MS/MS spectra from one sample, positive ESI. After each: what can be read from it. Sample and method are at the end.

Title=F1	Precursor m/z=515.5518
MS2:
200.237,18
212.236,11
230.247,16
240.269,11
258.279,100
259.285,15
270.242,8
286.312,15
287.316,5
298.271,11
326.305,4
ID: Tentative composition C32H71N2O2+. Retention 9.7 min.
Fragment ions: 200.237 C13H30N+; 212.236 C14H30N+; 230.247 C14H32NO+; 258.279 C16H36NO+

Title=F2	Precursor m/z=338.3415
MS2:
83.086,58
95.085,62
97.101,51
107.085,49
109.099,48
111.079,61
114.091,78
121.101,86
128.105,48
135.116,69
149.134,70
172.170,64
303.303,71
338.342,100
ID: Ion C22H44NO+, likely [M+H]+ of C22H43NO; structure open. Retention 9.7 min.
Fragment ions: 83.086 C6H11+; 95.085 C7H11+; 97.101 C7H13+; 107.085 C8H11+; 111.079 C7H11O+; 114.091 C6H12NO+; 121.101 C9H13+; 128.105 C7H14NO+; 135.116 C10H15+; 172.170 C10H22NO+; 303.303 C22H39+ (loss of H2O + NH3); 338.342 precursor

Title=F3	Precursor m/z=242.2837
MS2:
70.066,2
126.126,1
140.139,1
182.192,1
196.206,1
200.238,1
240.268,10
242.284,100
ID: The ion is C16H36N+. Retention 9.8 min.

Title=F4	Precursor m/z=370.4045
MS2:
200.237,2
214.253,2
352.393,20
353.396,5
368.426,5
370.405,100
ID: Ion C24H52NO+, likely [M+H]+ of C24H51NO; structure open. Retention 9.8 min.
Fragment ions: 200.237 C13H30N+; 352.393 C24H50N+ (loss of H2O); 370.405 precursor
Ranked candidates for C24H51NO [M+H]+: CCCCCCCCCCCCCCCCCCCCCNCC(C)O (in silico) (0.08); 1-aminotetracosan-2-ol, CCCCCCCCCCCCCCCCCCCCCCC(O)CN (0.05); not listed (0.87)

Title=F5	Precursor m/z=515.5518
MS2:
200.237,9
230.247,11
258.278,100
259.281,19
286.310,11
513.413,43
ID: Tentative composition C32H71N2O2+. Retention 9.9 min.
Fragment ions: 200.237 C13H30N+; 230.247 C14H32NO+; 258.278 C16H36NO+; 286.310 C18H40NO+

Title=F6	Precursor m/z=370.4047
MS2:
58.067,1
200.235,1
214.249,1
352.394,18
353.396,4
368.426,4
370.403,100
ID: Ion C24H52NO+, likely [M+H]+ of C24H51NO; structure open. Retention 10.1 min.
Fragment ions: 200.235 C13H30N+; 352.394 C24H50N+ (loss of H2O); 370.403 precursor
Ranked candidates for C24H51NO [M+H]+: CCCCCCCCCCCCCCCCCCCCCNCC(C)O (in silico) (0.08); 1-aminotetracosan-2-ol, CCCCCCCCCCCCCCCCCCCCCCC(O)CN (0.05); not listed (0.87)

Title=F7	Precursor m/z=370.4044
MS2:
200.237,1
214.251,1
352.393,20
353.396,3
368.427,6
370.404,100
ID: Ion C24H52NO+, likely [M+H]+ of C24H51NO; structure open. Retention 10.1 min.
Fragment ions: 200.237 C13H30N+; 214.251 C14H32N+; 352.393 C24H50N+ (loss of H2O); 370.404 precursor
Ranked candidates for C24H51NO [M+H]+: CCCCCCCCCCCCCCCCCCCCCNCC(C)O (in silico) (0.08); 1-aminotetracosan-2-ol, CCCCCCCCCCCCCCCCCCCCCCC(O)CN (0.05); not listed (0.87)

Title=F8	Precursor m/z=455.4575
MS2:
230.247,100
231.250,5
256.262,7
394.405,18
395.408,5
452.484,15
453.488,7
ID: Candidate ion formulas, none certain: C28H59N2O2+ 0.53. Top candidate: [M+H]+ of C28H58N2O2. Under C28H59N2O2+: assigned ions: 394.405 C26H52NO+, 256.262 C16H34NO+, 230.247 C14H32NO+. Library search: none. Retention 10.2 min.

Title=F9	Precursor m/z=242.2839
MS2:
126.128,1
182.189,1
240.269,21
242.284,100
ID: The ion is C16H36N+. Retention 10.3 min.

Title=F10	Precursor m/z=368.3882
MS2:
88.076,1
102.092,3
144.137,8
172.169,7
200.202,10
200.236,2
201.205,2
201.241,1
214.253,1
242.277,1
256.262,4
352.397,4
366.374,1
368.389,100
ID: The ion is C24H50NO+. Retention 10.3 min.
Fragment ions: 88.076 C4H10NO+; 102.092 C5H12NO+; 144.137 C8H18NO+; 172.169 C10H22NO+; 200.236 C13H30N+; 256.262 C16H34NO+; 368.389 precursor

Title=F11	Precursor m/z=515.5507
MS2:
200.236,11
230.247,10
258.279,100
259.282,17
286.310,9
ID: Tentative composition C32H71N2O2+. Retention 10.4 min.
Fragment ions: 200.236 C13H30N+; 230.247 C14H32NO+; 258.279 C16H36NO+; 286.310 C18H40NO+

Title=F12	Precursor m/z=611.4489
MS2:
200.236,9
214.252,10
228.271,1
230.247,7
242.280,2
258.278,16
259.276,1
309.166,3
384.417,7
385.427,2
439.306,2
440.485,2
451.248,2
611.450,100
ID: Candidate ion formulas, none certain: C30H63N2O10+ 0.22. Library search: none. Retention 10.4 min.

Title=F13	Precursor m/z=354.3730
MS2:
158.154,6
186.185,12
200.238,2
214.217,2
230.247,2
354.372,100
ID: [M+H]+ of C23H47NO; a weak lead is N-dodecylundecanamide, CCCCCCCCCCCCNC(=O)CCCCCCCCCC or something close to it. Retention 10.5 min.
Fragment ions: 158.154 C9H20NO+; 186.185 C11H24NO+; 230.247 C14H32NO+; 354.372 precursor
Ranked candidates for C23H47NO [M+H]+: N-dodecylundecanamide, CCCCCCCCCCCCNC(=O)CCCCCCCCCC (0.41); not listed (0.59)

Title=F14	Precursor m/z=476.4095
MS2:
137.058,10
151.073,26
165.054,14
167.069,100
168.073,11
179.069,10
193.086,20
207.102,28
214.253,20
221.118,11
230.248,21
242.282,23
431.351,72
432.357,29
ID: Candidate ion formulas, none certain: C30H54NO3+ 0.75. Top candidate: [M+H]+ of C30H53NO3. Under C30H54NO3+: peaks explained: 431.351 C28H47O3+, 242.282 C16H36N+, 193.086 C11H13O3+, 179.069 C10H11O3+, 167.069 C9H11O3+, 165.054 C9H9O3+, 137.058 C8H9O2+. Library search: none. Retention 10.6 min.

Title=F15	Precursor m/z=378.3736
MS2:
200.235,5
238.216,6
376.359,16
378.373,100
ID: Tentative composition C25H48NO+. Retention 10.6 min.

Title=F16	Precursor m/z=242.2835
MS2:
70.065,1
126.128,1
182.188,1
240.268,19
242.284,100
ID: The ion is C16H36N+. Retention 10.8 min.

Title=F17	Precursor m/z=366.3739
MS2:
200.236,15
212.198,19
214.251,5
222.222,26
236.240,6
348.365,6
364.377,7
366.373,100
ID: The ion is C24H48NO+. A better scan would help confirm this. Retention 10.9 min.

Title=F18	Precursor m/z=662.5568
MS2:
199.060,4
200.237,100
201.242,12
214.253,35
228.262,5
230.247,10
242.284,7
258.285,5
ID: Candidate ion formulas, none certain: C37H76NO8+ 0.80. Under C37H76NO8+: peaks explained: 242.284 C16H36N+, 230.247 C14H32NO+, 214.253 C14H32N+, 200.237 C13H30N+, 199.060 C9H11O5+. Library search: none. Retention 10.9 min.

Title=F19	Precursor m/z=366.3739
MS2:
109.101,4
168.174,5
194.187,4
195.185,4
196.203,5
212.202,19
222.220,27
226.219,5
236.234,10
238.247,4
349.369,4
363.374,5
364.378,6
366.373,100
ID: Tentative composition C24H48NO+. Retention 10.9 min.

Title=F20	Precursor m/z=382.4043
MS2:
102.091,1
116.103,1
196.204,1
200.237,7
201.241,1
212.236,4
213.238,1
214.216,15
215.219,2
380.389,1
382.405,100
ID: Ion C25H52NO+, likely [M+H]+ of C25H51NO; structure open. Retention 10.9 min.
Fragment ions: 102.091 C5H12NO+; 200.237 C13H30N+; 212.236 C14H30N+; 214.216 C13H28NO+; 382.405 precursor
Ranked candidates for C25H51NO [M+H]+: N-dodecyl-N-methyldodecanamide, CCCCCCCCCCCCN(C)C(=O)CCCCCCCCCCC (0.48); N-dodecyltridecanamide, CCCCCCCCCCCCNC(=O)CCCCCCCCCCCC (0.09); N-dodecyl-11-methyldodecanamide, CCCCCCCCCCCCNC(=O)CCCCCCCCCC(C)C (0.04); not listed (0.39)

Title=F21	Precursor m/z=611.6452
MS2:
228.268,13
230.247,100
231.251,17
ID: Candidate ion formulas, none certain: C39H83N2O2+ 0.26. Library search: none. Retention 11.0 min.

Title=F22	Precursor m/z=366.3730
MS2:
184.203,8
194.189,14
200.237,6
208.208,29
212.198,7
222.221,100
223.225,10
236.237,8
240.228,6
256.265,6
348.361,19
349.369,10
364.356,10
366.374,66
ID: Neutral losses: H2O to 348.361. Candidate ion formulas, none certain: C24H48NO+ 0.94. Top candidate: [M+H]+ of C24H47NO. Under C24H48NO+: assigned ions: 348.361 C24H46N+, 236.237 C16H30N+, 222.221 C15H28N+, 200.237 C13H30N+, 194.189 C13H24N+. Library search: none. Retention 11.1 min.

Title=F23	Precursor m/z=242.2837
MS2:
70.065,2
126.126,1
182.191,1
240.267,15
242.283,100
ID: The ion is C16H36N+. Retention 11.4 min.

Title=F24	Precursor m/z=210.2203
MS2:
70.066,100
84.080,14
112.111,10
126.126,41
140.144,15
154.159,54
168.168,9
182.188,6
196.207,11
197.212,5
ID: Tentative composition C14H28N+. Retention 11.4 min.
Fragment ions: 70.066 C4H8N+; 84.080 C5H10N+; 112.111 C7H14N+ (loss of C7H14); 140.144 C9H18N+ (loss of C5H10); 154.159 C10H20N+ (loss of C4H8)

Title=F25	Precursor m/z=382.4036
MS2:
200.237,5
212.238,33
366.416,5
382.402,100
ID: Tentative composition C25H52NO+. Retention 11.5 min.

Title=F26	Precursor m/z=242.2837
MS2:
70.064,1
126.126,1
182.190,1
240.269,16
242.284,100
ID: The ion is C16H36N+. Retention 11.9 min.

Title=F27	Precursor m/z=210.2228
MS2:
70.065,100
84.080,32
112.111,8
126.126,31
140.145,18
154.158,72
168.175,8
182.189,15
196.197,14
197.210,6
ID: Ion C14H28N+, likely [M+H]+ of C14H27N; structure open. Retention 12.1 min.
Fragment ions: 70.065 C4H8N+; 84.080 C5H10N+; 112.111 C7H14N+ (loss of C7H14); 126.126 C8H16N+ (loss of C6H12); 154.158 C10H20N+ (loss of C4H8); 182.189 C12H24N+ (loss of C2H4)

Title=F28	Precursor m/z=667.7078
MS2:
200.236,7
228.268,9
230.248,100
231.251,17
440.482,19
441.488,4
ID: Candidate ion formulas, none certain: C43H91N2O2+ 0.83. Under C43H91N2O2+: assigned ions: 440.482 C29H62NO+, 230.248 C14H32NO+, 228.268 C15H34N+, 200.236 C13H30N+. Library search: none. Retention 12.4 min.

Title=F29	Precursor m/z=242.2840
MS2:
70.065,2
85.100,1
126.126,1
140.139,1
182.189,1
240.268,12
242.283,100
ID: The ion is C16H36N+. Retention 12.5 min.

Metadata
Source given for the study: food metagenome
Mass spectrometer: maXis
Preparation in this study: Standard ethanol extraction of liquid foods; C18 reversed-phase UHPLC on a Bruker maXis Impact, positive polarity data-dependent MS/MS.
Method: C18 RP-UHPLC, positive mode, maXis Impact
Extract: ethanol
Study: GFOP - Food - Plate8 normalLQ
Repository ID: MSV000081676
